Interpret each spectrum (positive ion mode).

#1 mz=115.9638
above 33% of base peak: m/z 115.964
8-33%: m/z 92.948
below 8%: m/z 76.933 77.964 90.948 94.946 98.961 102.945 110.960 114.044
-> Likely inorganic or metal-containing ion. RT = 14.8 min

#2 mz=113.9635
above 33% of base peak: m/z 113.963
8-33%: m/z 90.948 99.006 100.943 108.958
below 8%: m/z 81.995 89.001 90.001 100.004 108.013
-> Likely inorganic or metal-containing ion. RT = 14.8 min

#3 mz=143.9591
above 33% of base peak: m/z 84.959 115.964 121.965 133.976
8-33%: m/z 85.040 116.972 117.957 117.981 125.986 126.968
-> Likely inorganic or metal-containing ion. RT = 14.8 min

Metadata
Source: Homo sapiens
MS platform: maXis 4G
Study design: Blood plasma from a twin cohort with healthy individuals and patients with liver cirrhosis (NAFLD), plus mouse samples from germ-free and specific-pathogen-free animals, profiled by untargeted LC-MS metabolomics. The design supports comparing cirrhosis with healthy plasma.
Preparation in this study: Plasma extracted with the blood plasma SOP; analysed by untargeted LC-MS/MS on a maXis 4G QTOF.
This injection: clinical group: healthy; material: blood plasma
Study: Nobel twin study blood plasma
MassIVE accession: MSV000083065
